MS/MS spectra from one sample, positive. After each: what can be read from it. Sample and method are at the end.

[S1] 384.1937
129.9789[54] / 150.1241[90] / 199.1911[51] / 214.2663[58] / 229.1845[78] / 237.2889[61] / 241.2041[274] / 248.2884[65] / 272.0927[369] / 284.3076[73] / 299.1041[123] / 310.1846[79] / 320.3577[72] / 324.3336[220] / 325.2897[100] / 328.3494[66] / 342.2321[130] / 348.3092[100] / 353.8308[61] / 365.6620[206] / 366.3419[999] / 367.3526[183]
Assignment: Best ion formula, uncertain: C24H27NNaO2+. This ion alone may not settle the call. Much of the strong signal is not assigned to this ion. RT = 1255 s

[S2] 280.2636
95.0853[365] <C7H11+ (C11H23NO lost)> / 97.1010[135] <C7H13+ (C11H21NO lost)> / 109.1010[371] <C8H13+ (C10H21NO lost)> / 113.0599[259] / 121.1010[170] <C9H13+ (C9H21NO lost)> / 123.1169[221] <C9H15+ (C9H19NO lost)> / 127.0755[262] / 137.1326[259] <C10H17+ (C8H17NO lost)> / 141.0910[143] / 147.1172[142] <C11H15+ (C7H19NO lost)> / 149.1323[113] <C11H17+ (C7H17NO lost)> / 151.1114[121] <C10H15O+ (C8H19N lost)> / 151.1483[207] <C11H19+ (C7H15NO lost)> / 155.1060[153] / 165.1642[116] <C12H21+ (C6H13NO lost)> / 179.1426[120] <C12H19O+ (C6H15N lost)> / 235.2416[127] <C17H31+ (CH3NO lost)> / 245.2256[169] <C18H29+ (H2O + NH3 lost)> / 246.2298[589] / 263.2360[280] <C18H31O+ (NH3 lost)> / 264.2405[999] / 280.2637[225] <C18H34NO+ (precursor)>
Assignment: Best ion formula, uncertain: C18H34NO+. RT = 1303 s

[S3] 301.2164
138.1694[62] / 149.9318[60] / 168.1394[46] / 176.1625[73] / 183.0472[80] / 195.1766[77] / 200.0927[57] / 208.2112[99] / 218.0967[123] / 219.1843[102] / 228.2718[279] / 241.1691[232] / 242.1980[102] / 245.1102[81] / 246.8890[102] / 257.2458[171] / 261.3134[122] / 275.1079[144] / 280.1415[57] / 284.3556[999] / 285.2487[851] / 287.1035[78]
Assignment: The ion is C20H29O2+. A better scan would help confirm this. Much of the strong signal is not assigned to this ion. RT = 1308 s

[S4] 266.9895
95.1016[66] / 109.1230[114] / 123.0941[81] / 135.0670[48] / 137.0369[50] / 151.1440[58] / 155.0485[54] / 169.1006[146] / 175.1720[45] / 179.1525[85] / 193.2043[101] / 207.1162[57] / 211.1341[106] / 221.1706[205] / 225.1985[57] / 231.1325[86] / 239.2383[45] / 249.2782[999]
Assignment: Reads as inorganic or metal-containing ion. A better scan would help confirm this. RT = 1318 s

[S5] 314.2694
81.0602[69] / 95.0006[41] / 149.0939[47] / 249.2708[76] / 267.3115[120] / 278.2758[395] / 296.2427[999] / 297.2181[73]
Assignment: Best ion formula, uncertain: C18H36NO3+. Much of the strong signal is not assigned to this ion. RT = 1378 s

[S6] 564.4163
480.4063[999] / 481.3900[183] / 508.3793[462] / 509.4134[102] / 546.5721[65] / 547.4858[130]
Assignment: Formula candidates: C35H54N3O3+ 0.10. RT = 1449 s

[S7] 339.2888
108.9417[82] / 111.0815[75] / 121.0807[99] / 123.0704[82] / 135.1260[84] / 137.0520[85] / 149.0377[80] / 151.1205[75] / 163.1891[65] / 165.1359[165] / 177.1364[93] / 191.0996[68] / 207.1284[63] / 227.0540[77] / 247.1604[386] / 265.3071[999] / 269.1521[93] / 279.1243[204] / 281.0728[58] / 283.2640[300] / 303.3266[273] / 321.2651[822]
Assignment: Best ion formula, uncertain: C21H39O3+. A better scan would help confirm this. Much of the strong signal is not assigned to this ion. RT = 1568 s

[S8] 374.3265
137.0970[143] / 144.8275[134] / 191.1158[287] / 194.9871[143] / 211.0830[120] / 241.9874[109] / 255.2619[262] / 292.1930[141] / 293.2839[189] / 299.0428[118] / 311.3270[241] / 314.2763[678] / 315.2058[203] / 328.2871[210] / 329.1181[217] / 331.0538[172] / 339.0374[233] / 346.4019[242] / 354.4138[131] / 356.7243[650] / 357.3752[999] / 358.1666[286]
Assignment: Best ion formula, uncertain: C21H44NO4+. Much of the strong signal is not assigned to this ion. RT = 1577 s

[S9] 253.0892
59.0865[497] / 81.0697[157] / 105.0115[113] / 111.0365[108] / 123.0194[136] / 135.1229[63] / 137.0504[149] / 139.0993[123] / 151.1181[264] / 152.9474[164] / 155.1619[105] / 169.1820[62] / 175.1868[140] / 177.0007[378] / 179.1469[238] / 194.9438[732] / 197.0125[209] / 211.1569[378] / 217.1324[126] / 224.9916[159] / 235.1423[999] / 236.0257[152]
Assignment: Low-mass fragments fit 81.0697 C6H9+. RT = 1595 s

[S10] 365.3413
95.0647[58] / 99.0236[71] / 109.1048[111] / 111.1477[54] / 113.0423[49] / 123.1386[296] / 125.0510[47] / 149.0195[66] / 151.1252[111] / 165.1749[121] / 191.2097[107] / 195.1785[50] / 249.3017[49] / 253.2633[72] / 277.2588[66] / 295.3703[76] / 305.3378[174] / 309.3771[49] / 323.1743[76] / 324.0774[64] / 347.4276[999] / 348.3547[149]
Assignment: The ion is C24H45O2+. A better scan would help confirm this. Much of the strong signal is not assigned to this ion. RT = 1603 s

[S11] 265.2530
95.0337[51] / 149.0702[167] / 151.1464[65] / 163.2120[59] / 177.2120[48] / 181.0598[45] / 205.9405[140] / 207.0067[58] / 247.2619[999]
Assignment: The ion is C18H33O+. A better scan would help confirm this. Much of the strong signal is not assigned to this ion. RT = 1633 s

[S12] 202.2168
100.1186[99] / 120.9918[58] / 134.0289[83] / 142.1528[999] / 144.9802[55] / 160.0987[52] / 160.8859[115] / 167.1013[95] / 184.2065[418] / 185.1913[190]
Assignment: Best ion formula, uncertain: C12H28NO+. Much of the strong signal is not assigned to this ion. RT = 1669 s

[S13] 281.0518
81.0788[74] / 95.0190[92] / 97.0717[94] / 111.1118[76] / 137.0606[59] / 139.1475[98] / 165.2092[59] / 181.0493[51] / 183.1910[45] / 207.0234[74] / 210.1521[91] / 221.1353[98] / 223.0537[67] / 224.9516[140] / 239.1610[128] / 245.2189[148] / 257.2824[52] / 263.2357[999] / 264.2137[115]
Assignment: No annotation. RT = 1692 s

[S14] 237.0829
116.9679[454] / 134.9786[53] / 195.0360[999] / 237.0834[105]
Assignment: Likely calcium adduct ion: CaC8H21O3S+. RT = 1772 s

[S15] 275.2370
95.0852[22] <C7H11+ (C12H20O lost)> / 109.1011[50] <C8H13+ (C11H18O lost)> / 121.1012[24] <C9H13+ (C10H18O lost)> / 123.1170[63] <C9H15+ (C10H16O lost)> / 125.0964[50] <C8H13O+ (C11H18 lost)> / 128.9535[191] / 135.1167[72] <C10H15+ (C9H16O lost)> / 137.0963[40] <C9H13O+ (C10H18 lost)> / 147.1167[34] <C11H15+ (C8H16O lost)> / 149.1328[91] <C11H17+ (C8H14O lost)> / 151.1483[82] <C11H19+ (C8H12O lost)> / 163.1479[27] <C12H19+ (C7H12O lost)> / 175.1480[24] <C13H19+ (C6H12O lost)> / 177.1642[33] <C13H21+ (C6H10O lost)> / 201.1633[24] <C15H21+ (C4H10O lost)> / 234.9179[24] / 257.2265[512] <C19H29+ (H2O lost)> / 275.2371[999] <C19H31O+ (precursor)>
Assignment: Ion C19H31O+, likely [M+H]+ of C19H30O; structure open. RT = 1847 s

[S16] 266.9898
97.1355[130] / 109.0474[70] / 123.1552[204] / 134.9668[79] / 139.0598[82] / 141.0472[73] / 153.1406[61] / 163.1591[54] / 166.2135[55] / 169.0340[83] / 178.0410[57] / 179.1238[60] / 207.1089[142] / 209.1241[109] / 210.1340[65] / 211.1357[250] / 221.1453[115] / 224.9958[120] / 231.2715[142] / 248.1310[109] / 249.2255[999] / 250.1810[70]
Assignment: Reads as inorganic or metal-containing ion. A better scan would help confirm this. RT = 1868 s

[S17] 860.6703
92.8641[52] / 111.1167[70] <C8H15+> / 117.0905[171] <C6H13O2+> / 133.0859[999] <C6H13O3+> / 154.1483[47] / 168.9749[53] / 177.1120[269] <C8H17O4+> / 207.9979[70] / 376.2086[52] / 471.7566[55] / 504.9500[59] / 511.4575[48] / 628.6451[54]
Assignment: Tentatively CCCCCCCCCCCCCCCCCCOCCOCCOCCOCCOCCOCCOCCOCCOCCOCCOCCOCCOCCO or a related isomer (C44H90O14, [M+NH4]+). Likely class: Organooxygen compounds. RT = 1877 s.
Ranked candidates for C44H90O14 [M+NH4]+: CCCCCCCCCCCCCCCCCCOCCOCCOCCOCCOCCOCCOCCOCCOCCOCCOCCOCCOCCO 32%; none of these 68%

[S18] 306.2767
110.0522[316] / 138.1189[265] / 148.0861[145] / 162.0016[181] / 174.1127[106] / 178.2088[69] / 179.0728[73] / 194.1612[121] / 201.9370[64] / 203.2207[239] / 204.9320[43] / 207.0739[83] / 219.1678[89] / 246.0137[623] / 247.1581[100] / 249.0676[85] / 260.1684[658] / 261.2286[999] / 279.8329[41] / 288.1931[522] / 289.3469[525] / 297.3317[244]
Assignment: Best ion formula, uncertain: C18H37NNaO+. This ion alone may not settle the call. Much of the strong signal is not assigned to this ion. RT = 1886 s

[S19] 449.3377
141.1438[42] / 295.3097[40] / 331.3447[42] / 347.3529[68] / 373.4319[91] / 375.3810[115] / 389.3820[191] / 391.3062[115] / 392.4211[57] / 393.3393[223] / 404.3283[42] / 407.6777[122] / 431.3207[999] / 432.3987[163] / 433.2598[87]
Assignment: Best ion formula, uncertain: C26H45N2O4+. RT = 1909 s

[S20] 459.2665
197.0365[85] <C9H10O3P+> / 291.0782[404] <C15H16O4P+ (C12H24 lost)> / 347.1406[999] <C19H24O4P+ (C8H16 lost)> / 403.2034[931] <C23H32O4P+ (C4H8 lost)>
Assignment: Best ion formula, uncertain: C27H40O4P+. RT = 1937 s

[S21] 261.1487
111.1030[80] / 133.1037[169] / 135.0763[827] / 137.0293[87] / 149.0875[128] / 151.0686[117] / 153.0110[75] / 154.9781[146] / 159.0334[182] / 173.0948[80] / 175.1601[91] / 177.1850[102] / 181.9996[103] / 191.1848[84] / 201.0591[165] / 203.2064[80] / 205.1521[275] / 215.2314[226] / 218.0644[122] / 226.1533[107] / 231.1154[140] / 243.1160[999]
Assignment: Best ion formula, uncertain: C16H21O3+. A better scan would help confirm this. Much of the strong signal is not assigned to this ion. RT = 1989 s

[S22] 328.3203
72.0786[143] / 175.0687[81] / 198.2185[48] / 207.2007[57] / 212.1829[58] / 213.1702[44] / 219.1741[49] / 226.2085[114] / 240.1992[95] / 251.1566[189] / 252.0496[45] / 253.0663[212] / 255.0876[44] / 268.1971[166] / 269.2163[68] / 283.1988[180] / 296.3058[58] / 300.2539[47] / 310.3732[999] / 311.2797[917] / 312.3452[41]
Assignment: Best ion formula, uncertain: C20H42NO2+. RT = 2006 s

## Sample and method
Organism: Homo sapiens
Mass spectrometer: LTQ Orbitrap Velos
Time: 12 h
Material: primary lung fibroblasts
Treatment: mock infection (no virus)
Method: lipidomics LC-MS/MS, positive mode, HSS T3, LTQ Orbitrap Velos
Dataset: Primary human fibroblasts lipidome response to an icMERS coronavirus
